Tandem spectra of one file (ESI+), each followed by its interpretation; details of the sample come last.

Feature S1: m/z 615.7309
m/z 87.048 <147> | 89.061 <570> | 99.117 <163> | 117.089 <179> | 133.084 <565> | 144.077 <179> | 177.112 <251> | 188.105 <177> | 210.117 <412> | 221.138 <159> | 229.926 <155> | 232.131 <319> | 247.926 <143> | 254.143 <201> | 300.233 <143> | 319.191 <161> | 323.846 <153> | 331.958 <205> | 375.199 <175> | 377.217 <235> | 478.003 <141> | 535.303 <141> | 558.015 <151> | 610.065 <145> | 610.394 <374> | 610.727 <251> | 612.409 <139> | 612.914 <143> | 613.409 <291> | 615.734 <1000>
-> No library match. No formula scored well. Low-mass fragments fit 144.077 C5H10N3O2+, 99.117 C7H15+. RT = 7.2 min

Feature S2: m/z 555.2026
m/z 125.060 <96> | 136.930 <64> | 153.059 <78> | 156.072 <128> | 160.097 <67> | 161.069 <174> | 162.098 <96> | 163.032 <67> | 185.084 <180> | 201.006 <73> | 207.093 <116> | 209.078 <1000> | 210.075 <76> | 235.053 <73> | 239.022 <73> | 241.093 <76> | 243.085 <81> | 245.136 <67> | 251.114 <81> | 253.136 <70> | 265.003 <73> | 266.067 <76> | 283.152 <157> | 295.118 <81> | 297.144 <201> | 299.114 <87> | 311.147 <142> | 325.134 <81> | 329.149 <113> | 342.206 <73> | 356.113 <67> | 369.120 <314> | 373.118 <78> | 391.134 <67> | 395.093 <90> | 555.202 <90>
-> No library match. No formula scored well. Low-mass fragments fit 160.097 C7H14NO3+, 125.060 C7H9O2+. RT = 1.8 min

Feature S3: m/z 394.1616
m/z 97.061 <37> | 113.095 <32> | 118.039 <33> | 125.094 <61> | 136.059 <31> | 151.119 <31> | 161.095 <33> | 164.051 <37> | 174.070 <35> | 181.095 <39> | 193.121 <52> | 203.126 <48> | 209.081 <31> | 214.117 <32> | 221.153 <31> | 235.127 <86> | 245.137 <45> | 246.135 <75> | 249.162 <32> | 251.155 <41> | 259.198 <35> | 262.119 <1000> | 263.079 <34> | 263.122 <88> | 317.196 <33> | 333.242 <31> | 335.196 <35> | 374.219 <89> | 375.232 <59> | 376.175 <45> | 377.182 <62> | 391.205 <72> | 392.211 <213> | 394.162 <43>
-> Ion formula probably C18H24N3O7+. A better scan would help confirm this. RT = 3.8 min.
Annotated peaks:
251.155 = C17H19N2+
262.119 = C13H16N3O3+
394.162 = C18H24N3O7+ precursor

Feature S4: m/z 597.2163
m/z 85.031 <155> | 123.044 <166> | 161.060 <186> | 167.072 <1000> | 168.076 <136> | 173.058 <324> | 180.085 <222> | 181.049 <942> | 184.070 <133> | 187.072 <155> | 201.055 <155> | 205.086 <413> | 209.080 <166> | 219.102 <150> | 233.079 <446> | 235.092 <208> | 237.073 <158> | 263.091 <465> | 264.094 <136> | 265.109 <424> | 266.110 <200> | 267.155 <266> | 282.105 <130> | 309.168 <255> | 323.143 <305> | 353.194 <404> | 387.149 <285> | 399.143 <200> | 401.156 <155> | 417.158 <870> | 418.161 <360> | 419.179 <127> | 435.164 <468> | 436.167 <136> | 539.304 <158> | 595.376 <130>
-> Ion formula probably C28H37O14+. RT = 2.9 min

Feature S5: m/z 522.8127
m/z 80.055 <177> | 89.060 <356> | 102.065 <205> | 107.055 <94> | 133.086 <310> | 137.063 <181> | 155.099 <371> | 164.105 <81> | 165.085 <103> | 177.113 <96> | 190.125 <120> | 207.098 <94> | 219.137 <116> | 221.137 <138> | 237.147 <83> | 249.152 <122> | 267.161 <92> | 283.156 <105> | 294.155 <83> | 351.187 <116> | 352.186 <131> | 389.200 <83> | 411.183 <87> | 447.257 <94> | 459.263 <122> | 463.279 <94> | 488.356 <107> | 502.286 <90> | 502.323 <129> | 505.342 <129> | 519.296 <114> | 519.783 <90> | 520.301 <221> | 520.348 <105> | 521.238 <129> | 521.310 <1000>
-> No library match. No formula scored well. Low-mass fragments fit 133.086 C6H13O3+, 89.060 C4H9O2+. RT = 3.9 min

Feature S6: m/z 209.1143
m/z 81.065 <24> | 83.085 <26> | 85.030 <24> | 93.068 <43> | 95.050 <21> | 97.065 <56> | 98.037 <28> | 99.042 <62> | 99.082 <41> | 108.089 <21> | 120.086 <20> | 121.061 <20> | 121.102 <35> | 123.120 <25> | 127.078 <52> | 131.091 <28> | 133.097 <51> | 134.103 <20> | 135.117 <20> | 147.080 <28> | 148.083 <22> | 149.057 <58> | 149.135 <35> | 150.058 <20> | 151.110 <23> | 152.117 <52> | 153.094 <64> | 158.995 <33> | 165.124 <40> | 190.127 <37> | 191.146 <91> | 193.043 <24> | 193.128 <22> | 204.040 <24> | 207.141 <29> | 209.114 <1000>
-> Ion formula probably C10H18NaO3+. A better scan would help confirm this. RT = 2.4 min

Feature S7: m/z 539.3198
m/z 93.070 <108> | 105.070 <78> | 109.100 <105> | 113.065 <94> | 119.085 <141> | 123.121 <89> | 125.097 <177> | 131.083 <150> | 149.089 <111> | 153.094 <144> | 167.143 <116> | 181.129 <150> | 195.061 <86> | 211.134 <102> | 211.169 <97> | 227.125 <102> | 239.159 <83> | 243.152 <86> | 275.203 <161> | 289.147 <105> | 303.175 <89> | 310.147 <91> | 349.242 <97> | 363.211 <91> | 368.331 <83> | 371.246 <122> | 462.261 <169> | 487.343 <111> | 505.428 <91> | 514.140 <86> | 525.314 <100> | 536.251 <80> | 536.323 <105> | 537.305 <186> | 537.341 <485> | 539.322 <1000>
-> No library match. No formula scored well. Low-mass fragments fit 167.143 C11H19O+, 119.085 C9H11+, 105.070 C8H9+, 93.070 C7H9+. RT = 5.9 min

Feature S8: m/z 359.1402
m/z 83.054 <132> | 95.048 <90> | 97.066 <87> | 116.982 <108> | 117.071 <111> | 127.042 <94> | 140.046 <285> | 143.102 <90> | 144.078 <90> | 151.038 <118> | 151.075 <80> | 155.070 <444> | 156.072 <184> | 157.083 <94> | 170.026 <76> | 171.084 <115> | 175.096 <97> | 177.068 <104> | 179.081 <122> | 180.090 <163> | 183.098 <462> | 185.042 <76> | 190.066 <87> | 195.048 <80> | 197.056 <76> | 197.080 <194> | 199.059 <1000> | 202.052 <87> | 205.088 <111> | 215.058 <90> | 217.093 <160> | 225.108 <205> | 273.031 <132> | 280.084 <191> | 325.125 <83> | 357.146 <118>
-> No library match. No formula scored well. Low-mass fragments fit 155.070 C8H11O3+, 117.071 C9H9+. RT = 0.9 min

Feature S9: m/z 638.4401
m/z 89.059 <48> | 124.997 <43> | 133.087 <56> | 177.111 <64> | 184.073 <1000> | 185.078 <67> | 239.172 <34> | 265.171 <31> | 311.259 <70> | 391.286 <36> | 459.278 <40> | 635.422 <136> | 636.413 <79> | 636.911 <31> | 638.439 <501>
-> A weak lead: PS O-26:0, C32H64NO9P, [M+H]+. RT = 6.8 min.
Annotated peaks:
184.073 = C5H15NO4P+
311.259 = C19H35O3+
638.439 = C32H65NO9P+ precursor

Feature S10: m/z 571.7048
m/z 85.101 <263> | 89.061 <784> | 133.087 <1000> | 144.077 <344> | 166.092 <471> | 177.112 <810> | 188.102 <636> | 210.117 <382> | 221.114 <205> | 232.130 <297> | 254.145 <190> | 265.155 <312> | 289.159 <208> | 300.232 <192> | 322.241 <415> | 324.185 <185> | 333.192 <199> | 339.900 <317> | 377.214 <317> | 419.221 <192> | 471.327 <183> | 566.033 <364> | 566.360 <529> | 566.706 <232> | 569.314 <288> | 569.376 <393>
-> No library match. No formula scored well. Low-mass fragments fit 144.077 C5H10N3O2+, 85.101 C6H13+. RT = 7.3 min

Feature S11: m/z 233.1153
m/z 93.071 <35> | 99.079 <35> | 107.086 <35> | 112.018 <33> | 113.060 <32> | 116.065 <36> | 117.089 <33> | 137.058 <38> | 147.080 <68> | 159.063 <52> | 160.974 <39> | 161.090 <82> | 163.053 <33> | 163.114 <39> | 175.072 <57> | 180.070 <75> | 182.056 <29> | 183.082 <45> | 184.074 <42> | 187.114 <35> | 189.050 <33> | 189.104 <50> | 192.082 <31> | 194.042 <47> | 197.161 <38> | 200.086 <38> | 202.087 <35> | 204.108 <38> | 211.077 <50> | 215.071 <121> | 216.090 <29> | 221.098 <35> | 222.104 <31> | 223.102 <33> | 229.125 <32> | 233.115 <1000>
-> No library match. No formula scored well. Low-mass fragments fit 113.060 C6H9O2+, 107.086 C8H11+. RT = 3.3 min

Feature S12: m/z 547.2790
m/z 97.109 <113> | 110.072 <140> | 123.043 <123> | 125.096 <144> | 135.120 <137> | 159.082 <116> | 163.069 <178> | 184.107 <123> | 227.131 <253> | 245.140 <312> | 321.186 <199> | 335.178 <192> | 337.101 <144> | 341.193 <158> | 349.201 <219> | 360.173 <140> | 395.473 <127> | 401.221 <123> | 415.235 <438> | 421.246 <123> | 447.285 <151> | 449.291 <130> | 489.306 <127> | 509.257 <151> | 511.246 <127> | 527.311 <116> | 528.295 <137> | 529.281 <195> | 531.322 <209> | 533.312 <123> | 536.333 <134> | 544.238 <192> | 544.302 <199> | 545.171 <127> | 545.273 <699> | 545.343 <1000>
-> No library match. No formula scored well. Mass differences fit C5H8O4 to 415.235, C6H10O4 to 401.221. RT = 4.5 min

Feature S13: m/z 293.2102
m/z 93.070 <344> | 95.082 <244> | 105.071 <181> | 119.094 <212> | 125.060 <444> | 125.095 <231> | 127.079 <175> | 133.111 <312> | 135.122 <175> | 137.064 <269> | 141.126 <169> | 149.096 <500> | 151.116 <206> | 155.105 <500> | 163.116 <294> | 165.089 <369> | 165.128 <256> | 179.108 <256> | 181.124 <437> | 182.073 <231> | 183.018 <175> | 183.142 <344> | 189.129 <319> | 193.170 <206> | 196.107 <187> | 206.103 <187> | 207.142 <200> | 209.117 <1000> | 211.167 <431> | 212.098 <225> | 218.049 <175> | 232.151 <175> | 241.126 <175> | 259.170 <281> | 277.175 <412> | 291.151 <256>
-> Composition C18H29O3+; not identified further. A better scan would help confirm this. RT = 3.6 min

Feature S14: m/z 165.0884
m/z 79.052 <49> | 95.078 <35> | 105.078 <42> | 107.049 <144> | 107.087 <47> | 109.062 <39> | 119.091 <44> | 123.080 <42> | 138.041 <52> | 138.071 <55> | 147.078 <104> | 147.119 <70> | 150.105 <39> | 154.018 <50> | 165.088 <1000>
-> Likely formula C8H14O2 ([M+Na]+, ion C8H14NaO2+). RT = 2.2 min

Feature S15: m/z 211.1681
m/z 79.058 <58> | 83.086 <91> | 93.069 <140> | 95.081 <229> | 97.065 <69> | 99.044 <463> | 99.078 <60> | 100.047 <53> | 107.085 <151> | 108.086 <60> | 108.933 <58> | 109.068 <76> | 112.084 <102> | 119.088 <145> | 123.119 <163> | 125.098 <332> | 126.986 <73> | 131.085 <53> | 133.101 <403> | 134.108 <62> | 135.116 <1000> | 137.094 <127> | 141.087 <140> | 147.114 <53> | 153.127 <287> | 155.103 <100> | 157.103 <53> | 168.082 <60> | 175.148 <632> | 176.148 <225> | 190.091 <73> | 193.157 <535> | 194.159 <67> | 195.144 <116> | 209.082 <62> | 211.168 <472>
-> Likely formula C13H22O2 ([M+H]+, ion C13H23O2+). A better scan would help confirm this. RT = 3.8 min.
Annotated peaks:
83.086 = C6H11+
93.069 = C7H9+
97.065 = C6H9O+
99.044 = C5H7O2+
107.085 = C8H11+
131.085 = C10H11+ loss of C3H12O2
133.101 = C10H13+ loss of C3H10O2
135.116 = C10H15+ loss of C3H8O2
153.127 = C10H17O+ loss of C3H6O
175.148 = C13H19+ loss of 2 H2O
211.168 = C13H23O2+ precursor

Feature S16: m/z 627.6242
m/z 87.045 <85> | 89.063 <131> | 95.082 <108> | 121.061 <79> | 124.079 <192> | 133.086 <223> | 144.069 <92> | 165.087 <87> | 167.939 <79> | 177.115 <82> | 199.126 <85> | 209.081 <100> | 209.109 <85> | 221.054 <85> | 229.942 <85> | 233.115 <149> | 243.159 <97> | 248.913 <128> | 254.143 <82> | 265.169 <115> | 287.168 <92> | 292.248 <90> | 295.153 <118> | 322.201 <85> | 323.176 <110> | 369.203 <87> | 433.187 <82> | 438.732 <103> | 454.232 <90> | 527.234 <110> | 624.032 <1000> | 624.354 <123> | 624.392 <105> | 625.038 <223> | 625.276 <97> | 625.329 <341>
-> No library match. No formula scored well. Low-mass fragments fit 133.086 C6H13O3+, 87.045 C4H7O2+. RT = 4.1 min
